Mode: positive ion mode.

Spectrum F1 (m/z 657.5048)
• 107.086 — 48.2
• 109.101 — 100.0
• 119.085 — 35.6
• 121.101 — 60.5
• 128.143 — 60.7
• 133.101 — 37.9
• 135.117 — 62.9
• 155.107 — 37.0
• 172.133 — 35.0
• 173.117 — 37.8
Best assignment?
Fragments with one fitting formula: 128.143 C8H18N+, 119.085 C9H11+, 109.101 C8H13+, 107.086 C8H11+. Tentative formulas, best first: C36H69N2O8+ (score 0.45, explains 100%). Retention time: 7.9 min.

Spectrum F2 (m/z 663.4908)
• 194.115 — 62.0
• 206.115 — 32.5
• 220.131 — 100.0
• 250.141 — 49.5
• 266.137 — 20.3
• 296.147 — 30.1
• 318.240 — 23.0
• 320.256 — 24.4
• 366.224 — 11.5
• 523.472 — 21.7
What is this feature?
Tentative composition C36H68N2NaO7+. Confidence 0.55. Retention time: 7.9 min.
Peaks:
- m/z 194.115 C9H17NNaO2+
- m/z 206.115 C10H17NNaO2+
- m/z 220.131 C11H19NNaO2+
- m/z 250.141 C12H21NNaO3+
- m/z 266.137 C12H21NNaO4+
- m/z 296.147 C13H23NNaO5+
- m/z 318.240 C18H33NNaO2+
- m/z 320.256 C18H35NNaO2+
- m/z 366.224 C18H33NNaO5+

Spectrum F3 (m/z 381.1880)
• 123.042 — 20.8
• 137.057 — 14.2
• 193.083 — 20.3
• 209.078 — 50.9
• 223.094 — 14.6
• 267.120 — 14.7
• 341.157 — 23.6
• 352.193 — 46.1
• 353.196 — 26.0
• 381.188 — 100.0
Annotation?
Ion C18H30NaO7+, likely [M+Na]+ of C18H30O7; structure open. Confidence 0.78. Retention time: 7.9 min.
Peaks:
- m/z 123.042 C5H8NaO2+
- m/z 137.057 C6H10NaO2+
- m/z 193.083 C9H14NaO3+
- m/z 209.078 C9H14NaO4+
- m/z 223.094 C10H16NaO4+
- m/z 267.120 C12H20NaO5+
- m/z 341.157 C15H26NaO7+ loss of C3H4
- m/z 381.188 C18H30NaO7+ (precursor)

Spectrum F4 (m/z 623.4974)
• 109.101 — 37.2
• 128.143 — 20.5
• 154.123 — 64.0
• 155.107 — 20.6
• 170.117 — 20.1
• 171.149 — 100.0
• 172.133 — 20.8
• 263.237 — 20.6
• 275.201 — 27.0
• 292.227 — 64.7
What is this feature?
Tentative composition C36H67N2O6+. Confidence 0.60. Retention time: 8.0 min.
Peaks:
- m/z 109.101 C8H13+
- m/z 128.143 C8H18N+
- m/z 154.123 C9H16NO+
- m/z 155.107 C9H15O2+
- m/z 170.117 C9H16NO2+
- m/z 171.149 C9H19N2O+
- m/z 172.133 C9H18NO2+
- m/z 263.237 C18H31O+
- m/z 275.201 C18H27O2+
- m/z 292.227 C18H30NO2+

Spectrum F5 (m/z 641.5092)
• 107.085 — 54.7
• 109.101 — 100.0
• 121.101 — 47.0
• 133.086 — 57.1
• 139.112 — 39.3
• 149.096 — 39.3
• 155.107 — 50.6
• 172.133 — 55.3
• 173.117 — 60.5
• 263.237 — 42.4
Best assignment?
Fragments with one fitting formula: 149.096 C10H13O+, 109.101 C8H13+, 107.085 C8H11+. Tentative formulas, best first: C36H69N2O7+ (score 0.44, explains 100%). Retention time: 8.0 min.

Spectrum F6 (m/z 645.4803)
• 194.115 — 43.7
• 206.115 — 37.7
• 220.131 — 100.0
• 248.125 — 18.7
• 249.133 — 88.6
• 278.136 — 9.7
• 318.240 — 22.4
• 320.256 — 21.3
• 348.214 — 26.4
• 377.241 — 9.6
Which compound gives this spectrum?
Ion C36H66N2NaO6+, likely [M+Na]+ of C36H66N2O6; structure open. Confidence 0.75. Retention time: 8.0 min.
Peaks:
- m/z 194.115 C9H17NNaO2+
- m/z 206.115 C10H17NNaO2+
- m/z 220.131 C11H19NNaO2+
- m/z 248.125 C12H19NNaO3+
- m/z 249.133 C11H21O6+
- m/z 278.136 C13H21NNaO4+
- m/z 318.240 C18H33NNaO2+
- m/z 320.256 C18H35NNaO2+
- m/z 348.214 C18H31NNaO4+
- m/z 377.241 C19H34N2NaO4+

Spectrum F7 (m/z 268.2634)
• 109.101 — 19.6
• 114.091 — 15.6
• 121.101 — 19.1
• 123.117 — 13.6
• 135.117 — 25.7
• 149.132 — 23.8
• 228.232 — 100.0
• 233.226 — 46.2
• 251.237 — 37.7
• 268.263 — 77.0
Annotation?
Tentatively the lipid FA 17:1 amide (C17H33NO, [M+H]+). Confidence 0.57. Retention time: 8.1 min.
Peaks:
- m/z 109.101 C8H13+
- m/z 114.091 C6H12NO+
- m/z 228.232 C14H30NO+ loss of C3H4
- m/z 233.226 C17H29+ loss of H2O + NH3
- m/z 251.237 C17H31O+ loss of NH3
- m/z 268.263 C17H34NO+ (precursor)

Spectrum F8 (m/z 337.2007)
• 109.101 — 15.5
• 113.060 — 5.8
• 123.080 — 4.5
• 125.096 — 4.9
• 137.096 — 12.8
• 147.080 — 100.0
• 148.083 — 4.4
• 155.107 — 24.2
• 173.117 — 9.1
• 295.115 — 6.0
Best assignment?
Tentative formulas, best first: C19H29O5+ (score 0.62, explains 88%). Assuming C19H29O5+: fragments: 173.117 C9H17O3+, 155.107 C9H15O2+, 147.080 C10H11O+, 125.096 C8H13O+, 113.060 C6H9O2+, 109.101 C8H13+. Retention time: 8.1 min.

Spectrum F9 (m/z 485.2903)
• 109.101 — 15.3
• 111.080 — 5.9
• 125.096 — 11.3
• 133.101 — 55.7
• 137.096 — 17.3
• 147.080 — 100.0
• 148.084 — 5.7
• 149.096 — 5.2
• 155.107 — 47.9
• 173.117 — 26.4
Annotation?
[M+H]+ of C29H40O6; a weak lead is CCCc1ccc(C2OC(C(O)CO)C3OC(c4ccc(CCC)cc4)OC(CCC)C3O2)cc1 or something close to it. Confidence 0.58. Retention time: 8.1 min.
Peaks:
- m/z 109.101 C8H13+
- m/z 111.080 C7H11O+
- m/z 125.096 C8H13O+
- m/z 147.080 C10H11O+
- m/z 149.096 C10H13O+
- m/z 155.107 C9H15O2+
- m/z 173.117 C9H17O3+
Ranked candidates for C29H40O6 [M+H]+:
- 47% CCCc1ccc(C2OC(C(O)CO)C3OC(c4ccc(CCC)cc4)OC(CCC)C3O2)cc1
- 53% none of these

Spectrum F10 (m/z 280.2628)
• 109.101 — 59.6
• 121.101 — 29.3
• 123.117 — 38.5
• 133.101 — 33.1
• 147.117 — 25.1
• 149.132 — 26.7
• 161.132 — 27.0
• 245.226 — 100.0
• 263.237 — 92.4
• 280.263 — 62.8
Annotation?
Tentatively the lipid FA 18:2 amide (C18H33NO, [M+H]+). Confidence 0.59. Retention time: 8.2 min.
Peaks:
- m/z 109.101 C8H13+
- m/z 147.117 C11H15+
- m/z 149.132 C11H17+
- m/z 245.226 C18H29+ loss of H2O + NH3
- m/z 263.237 C18H31O+ loss of NH3
- m/z 280.263 C18H34NO+ (precursor)

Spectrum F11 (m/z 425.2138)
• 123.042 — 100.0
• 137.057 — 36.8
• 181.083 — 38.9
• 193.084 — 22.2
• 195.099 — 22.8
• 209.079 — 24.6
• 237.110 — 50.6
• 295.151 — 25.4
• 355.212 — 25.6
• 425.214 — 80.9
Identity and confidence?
Ion C20H34NaO8+, likely [M+Na]+ of C20H34O8; structure open. Confidence 0.89. Retention time: 8.2 min.
Peaks:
- m/z 123.042 C5H8NaO2+
- m/z 137.057 C6H10NaO2+
- m/z 181.083 C8H14NaO3+
- m/z 193.084 C9H14NaO3+
- m/z 195.099 C9H16NaO3+
- m/z 209.079 C9H14NaO4+
- m/z 237.110 C11H18NaO4+
- m/z 295.151 C14H24NaO5+
- m/z 355.212 C19H31O6+ loss of CH3NaO2
- m/z 425.214 C20H34NaO8+ (precursor)

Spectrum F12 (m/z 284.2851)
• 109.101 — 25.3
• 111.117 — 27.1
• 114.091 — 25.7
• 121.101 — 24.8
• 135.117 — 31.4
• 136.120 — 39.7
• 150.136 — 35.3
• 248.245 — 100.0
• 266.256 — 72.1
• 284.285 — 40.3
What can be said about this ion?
Unassigned. Retention time: 8.2 min.

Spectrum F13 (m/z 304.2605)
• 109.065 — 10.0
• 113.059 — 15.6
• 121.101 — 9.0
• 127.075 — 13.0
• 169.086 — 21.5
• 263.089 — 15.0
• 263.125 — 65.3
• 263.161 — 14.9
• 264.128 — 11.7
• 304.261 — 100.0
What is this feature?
The ion is C18H35NNaO+. Another ion of the same compound would help confirm this. Much of the strong signal is not assigned to this ion. Retention time: 8.3 min.

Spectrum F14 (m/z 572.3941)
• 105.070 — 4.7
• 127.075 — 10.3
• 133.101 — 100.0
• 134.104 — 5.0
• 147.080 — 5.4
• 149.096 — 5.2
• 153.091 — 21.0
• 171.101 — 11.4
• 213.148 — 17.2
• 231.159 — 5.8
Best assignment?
Ion C34H54NO6+, likely [M+NH4]+ of C34H50O6; structure open. Confidence 0.87. Retention time: 8.5 min.
Peaks:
- m/z 105.070 C8H9+
- m/z 127.075 C7H11O2+
- m/z 147.080 C10H11O+
- m/z 149.096 C10H13O+
- m/z 153.091 C9H13O2+
- m/z 171.101 C9H15O3+
- m/z 213.148 C12H21O3+
- m/z 231.159 C12H23O4+

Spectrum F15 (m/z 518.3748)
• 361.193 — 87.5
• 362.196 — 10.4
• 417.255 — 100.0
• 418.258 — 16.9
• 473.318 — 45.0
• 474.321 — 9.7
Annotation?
Neutral losses: C2H7N to 473.318. Tentative formulas, best first: C31H53NO3P+ (score 0.08, explains 74%). Retention time: 8.8 min.

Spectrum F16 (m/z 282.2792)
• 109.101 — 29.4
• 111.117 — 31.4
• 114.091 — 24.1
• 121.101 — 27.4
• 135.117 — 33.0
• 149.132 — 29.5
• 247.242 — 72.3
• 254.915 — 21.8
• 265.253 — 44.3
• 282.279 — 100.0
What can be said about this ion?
Tentatively the lipid FA 18:1 amide (C18H35NO, [M+H]+). Confidence 0.50. Retention time: 10.8 min.
Peaks:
- m/z 109.101 C8H13+
- m/z 111.117 C8H15+
- m/z 114.091 C6H12NO+
- m/z 149.132 C11H17+
- m/z 247.242 C18H31+ loss of H2O + NH3
- m/z 265.253 C18H33O+ loss of NH3
- m/z 282.279 C18H36NO+ (precursor)

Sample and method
Organism: Streptomyces sp.
Acquired on: Q Exactive
Study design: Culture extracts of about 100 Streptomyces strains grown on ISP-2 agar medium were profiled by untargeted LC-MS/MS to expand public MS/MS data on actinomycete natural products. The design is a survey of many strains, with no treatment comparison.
Material: culture extract
Extract: methanol
Medium: ISP-2 agar
Method: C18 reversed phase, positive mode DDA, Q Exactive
Time: 14 days
Title: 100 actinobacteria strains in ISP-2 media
